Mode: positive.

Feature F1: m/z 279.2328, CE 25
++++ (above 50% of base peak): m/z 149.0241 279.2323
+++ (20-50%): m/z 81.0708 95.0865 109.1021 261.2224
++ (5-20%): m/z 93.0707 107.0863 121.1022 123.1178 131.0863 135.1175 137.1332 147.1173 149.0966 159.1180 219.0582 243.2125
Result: Composition C18H31O2+; not identified further. Class: Fatty Acyls. Estimated probability 1.00. The spectrum may be mixed. RT 17.5 min.
Peak assignments: 81.0708 = C6H9+; 93.0707 = C7H9+; 95.0865 = C7H11+; 107.0863 = C8H11+; 109.1021 = C8H13+; 121.1022 = C9H13+; 123.1178 = C9H15+; 131.0863 = C10H11+; 135.1175 = C10H15+; 137.1332 = C10H17+; 147.1173 = C11H15+; 149.0966 = C10H13O+; 243.2125 = C18H27+; 261.2224 = C18H29O+; 279.2323 = precursor

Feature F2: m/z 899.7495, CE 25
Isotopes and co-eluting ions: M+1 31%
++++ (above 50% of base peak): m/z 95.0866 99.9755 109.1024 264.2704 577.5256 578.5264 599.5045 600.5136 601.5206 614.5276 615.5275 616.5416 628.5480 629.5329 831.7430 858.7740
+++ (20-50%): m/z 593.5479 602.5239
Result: Composition C55H104KO6+; not identified further. This ion alone may not settle the call. RT 17.5 min.

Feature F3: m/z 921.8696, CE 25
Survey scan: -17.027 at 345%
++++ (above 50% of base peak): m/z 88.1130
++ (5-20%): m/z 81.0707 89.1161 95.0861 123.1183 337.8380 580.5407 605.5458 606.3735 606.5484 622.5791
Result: Ion formula probably C58H114NO6+. The selected precursor is its M+1 isotope peak. Estimated probability 0.85. RT 17.5 min.

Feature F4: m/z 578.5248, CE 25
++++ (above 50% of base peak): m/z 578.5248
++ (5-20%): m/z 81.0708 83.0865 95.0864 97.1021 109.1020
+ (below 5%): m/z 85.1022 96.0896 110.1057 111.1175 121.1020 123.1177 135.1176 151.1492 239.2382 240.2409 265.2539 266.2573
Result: By mass alone: 151.1492 C11H19+, 135.1176 C10H15+, 123.1177 C9H15+, 121.1020 C9H13+, 111.1175 C8H15+, 109.1020 C8H13+, 97.1021 C7H13+, 95.0864 C7H11+, 85.1022 C6H13+, 83.0865 C6H11+, 81.0708 C6H9+. No formula scored well. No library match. RT 17.5 min.

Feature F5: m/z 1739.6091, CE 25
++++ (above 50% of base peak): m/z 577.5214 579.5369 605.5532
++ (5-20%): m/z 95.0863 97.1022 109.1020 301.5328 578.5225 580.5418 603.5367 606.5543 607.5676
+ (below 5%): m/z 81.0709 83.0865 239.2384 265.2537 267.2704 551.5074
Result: Composition C110H212NO12+; not identified further. This ion alone may not settle the call. Much of the strong signal is not assigned to this ion. RT 17.5 min.

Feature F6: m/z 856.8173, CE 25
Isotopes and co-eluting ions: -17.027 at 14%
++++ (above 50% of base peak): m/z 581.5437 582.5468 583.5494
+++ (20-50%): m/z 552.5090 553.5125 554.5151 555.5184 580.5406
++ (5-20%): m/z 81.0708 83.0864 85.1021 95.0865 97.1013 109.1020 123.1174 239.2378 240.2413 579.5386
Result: By mass alone: 123.1174 C9H15+, 109.1020 C8H13+, 97.1013 C7H13+, 95.0865 C7H11+, 85.1021 C6H13+, 83.0864 C6H11+, 81.0708 C6H9+. No formula scored well. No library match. RT 17.5 min.

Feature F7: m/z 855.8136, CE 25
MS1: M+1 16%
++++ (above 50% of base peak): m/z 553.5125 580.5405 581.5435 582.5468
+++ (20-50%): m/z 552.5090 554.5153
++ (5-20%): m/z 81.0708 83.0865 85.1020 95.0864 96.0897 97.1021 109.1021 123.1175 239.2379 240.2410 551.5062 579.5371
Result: Ion formula probably C52H107N2O6+. This ion alone may not settle the call. RT 17.5 min.

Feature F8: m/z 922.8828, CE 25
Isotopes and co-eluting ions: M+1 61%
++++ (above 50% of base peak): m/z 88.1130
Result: Composition C58H116NO6+; not identified further. Class: Glycerolipids. A better scan would help confirm this. Estimated probability 0.97. RT 17.6 min.

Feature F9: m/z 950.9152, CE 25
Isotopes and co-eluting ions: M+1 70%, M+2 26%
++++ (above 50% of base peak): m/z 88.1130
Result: Ion formula probably C60H120NO6+. A better scan would help confirm this. Estimated probability 0.80. RT 17.6 min.

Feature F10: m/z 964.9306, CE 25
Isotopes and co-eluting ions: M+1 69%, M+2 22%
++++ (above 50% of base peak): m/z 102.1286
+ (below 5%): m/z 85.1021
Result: Ion formula probably C61H122NO6+. A better scan would help confirm this. Estimated probability 0.84. RT 17.6 min.

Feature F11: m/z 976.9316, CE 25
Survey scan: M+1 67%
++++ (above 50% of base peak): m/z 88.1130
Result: Ion formula probably C62H122NO6+. A better scan would help confirm this. Estimated probability 0.80. RT 17.6 min.

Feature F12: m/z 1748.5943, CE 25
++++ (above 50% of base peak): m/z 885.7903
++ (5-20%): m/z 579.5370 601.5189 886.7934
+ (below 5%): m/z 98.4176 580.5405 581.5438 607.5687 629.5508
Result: Composition C110H212NaO12+; not identified further. This ion alone may not settle the call. Much of the strong signal is not assigned to this ion. RT 17.6 min.

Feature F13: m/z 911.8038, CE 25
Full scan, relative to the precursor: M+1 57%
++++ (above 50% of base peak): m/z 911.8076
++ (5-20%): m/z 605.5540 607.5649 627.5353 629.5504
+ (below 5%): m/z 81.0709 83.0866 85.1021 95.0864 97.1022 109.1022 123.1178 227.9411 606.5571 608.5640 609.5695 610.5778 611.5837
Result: Likely formula C57H108O6 ([M+Na]+, ion C57H108NaO6+). Class: Glycerolipids. Estimated probability 0.80. RT 17.6 min.
Peak assignments: 81.0709 = C6H9+; 83.0866 = C6H11+; 85.1021 = C6H13+; 95.0864 = C7H11+; 97.1022 = C7H13+; 109.1022 = C8H13+; 123.1178 = C9H15+; 627.5353 = C39H72NaO4+; 629.5504 = C39H74NaO4+; 911.8076 = precursor

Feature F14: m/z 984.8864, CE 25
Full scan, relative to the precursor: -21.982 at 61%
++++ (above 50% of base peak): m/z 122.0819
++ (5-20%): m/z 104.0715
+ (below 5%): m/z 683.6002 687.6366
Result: By mass alone: 122.0819 C4H12NO3+, 104.0715 C4H10NO2+. No formula scored well. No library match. RT 17.6 min.

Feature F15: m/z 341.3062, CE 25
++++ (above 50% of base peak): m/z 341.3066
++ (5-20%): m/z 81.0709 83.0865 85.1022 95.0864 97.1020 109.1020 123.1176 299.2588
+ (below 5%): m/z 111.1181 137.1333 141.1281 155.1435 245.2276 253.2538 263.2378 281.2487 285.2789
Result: Composition C21H41O3+; not identified further. Class: Glycerolipids. Possibly formed in the source. Estimated probability 1.00. RT 17.6 min.
Peak assignments: 81.0709 = C6H9+; 83.0865 = C6H11+; 85.1022 = C6H13+; 95.0864 = C7H11+; 97.1020 = C7H13+; 109.1020 = C8H13+; 111.1181 = C8H15+; 123.1176 = C9H15+; 137.1333 = C10H17+; 141.1281 = C9H17O+; 155.1435 = C10H19O+; 245.2276 = C18H29+; 253.2538 = C17H33O+; 281.2487 = C18H33O2+; 341.3066 = precursor

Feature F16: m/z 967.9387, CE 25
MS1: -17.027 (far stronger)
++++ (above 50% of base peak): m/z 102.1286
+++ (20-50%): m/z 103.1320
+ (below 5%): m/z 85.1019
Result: Ion formula probably C60H123N2O6+. This ion alone may not settle the call. Estimated probability 0.59. RT 17.6 min.
Peak assignments: 102.1286 = C6H16N+

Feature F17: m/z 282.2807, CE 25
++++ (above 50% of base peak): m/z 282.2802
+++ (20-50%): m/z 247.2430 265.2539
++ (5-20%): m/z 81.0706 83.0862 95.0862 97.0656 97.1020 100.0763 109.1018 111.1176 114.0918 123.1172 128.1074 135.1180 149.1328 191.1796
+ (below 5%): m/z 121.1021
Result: Composition C18H36NO+; not identified further. Class: Fatty Acyls. Estimated probability 1.00. RT 17.6 min.
Peak assignments: 81.0706 = C6H9+; 83.0862 = C6H11+; 95.0862 = C7H11+; 97.0656 = C6H9O+; 97.1020 = C7H13+; 100.0763 = C5H10NO+; 109.1018 = C8H13+; 111.1176 = C8H15+; 114.0918 = C6H12NO+; 121.1021 = C9H13+; 123.1172 = C9H15+; 128.1074 = C7H14NO+; 135.1180 = C10H15+; 149.1328 = C11H17+; 265.2539 = C18H33O+; 282.2802 = precursor

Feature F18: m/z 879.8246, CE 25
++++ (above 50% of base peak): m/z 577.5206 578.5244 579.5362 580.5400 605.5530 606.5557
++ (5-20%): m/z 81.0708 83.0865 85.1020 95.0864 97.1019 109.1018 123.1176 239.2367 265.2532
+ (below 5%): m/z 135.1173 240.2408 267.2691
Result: Composition C55H108NO6+; not identified further. The selected precursor is its M+1 isotope peak. RT 17.6 min.

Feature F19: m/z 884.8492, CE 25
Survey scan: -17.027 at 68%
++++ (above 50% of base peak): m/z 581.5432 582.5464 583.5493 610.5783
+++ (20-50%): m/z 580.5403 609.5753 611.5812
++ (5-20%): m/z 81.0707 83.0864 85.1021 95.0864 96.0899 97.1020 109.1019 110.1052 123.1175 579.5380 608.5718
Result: By mass alone: 123.1175 C9H15+, 109.1019 C8H13+, 97.1020 C7H13+, 95.0864 C7H11+, 85.1021 C6H13+, 83.0864 C6H11+, 81.0707 C6H9+. No formula scored well. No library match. RT 17.6 min.

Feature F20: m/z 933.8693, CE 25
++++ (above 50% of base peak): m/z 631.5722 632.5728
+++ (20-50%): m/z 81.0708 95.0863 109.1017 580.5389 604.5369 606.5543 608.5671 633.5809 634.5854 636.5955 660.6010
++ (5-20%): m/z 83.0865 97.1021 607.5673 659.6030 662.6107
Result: Composition C59H114NO6+; not identified further. The selected precursor is its M+1 isotope peak. RT 17.7 min.

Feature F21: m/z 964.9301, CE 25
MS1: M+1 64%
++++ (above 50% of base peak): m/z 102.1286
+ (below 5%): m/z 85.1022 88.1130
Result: Ion formula probably C61H122NO6+. A better scan would help confirm this. Estimated probability 0.84. RT 17.7 min.
Peak assignments: 85.1022 = C6H13+

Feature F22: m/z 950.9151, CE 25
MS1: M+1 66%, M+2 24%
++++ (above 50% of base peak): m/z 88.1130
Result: Ion formula probably C60H120NO6+. Estimated probability 0.82. RT 17.7 min.

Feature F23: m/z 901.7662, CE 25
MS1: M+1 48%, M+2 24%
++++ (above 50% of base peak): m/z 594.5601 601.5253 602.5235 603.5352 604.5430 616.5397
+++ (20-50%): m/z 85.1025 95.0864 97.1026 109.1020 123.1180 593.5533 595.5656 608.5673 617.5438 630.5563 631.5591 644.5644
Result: Composition C55H106KO6+; not identified further. This ion alone may not settle the call. RT 17.7 min.

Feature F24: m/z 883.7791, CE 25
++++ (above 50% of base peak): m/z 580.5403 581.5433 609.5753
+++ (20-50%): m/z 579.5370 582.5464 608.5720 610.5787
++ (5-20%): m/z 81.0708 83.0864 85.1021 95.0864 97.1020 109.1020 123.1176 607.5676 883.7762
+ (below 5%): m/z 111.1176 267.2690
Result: Ion formula probably C55H104NaO6+. The spectrum may be mixed. RT 17.7 min.

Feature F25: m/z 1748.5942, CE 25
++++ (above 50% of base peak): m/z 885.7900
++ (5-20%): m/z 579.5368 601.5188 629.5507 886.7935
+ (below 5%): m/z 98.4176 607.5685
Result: Ion formula probably C110H212NaO12+. This ion alone may not settle the call. Much of the strong signal is not assigned to this ion. RT 17.7 min.

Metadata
Organism: Mus musculus
MS platform: Thermo Q Exactive Plus Orbitrap
Study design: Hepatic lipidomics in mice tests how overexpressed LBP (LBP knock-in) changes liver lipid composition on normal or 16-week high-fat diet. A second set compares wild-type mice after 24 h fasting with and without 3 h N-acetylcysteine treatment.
Method: positive mode, reversed phase C18
Time: 16 weeks
Treatment: high-fat diet
Material: liver
Genotype: wild type
Dataset: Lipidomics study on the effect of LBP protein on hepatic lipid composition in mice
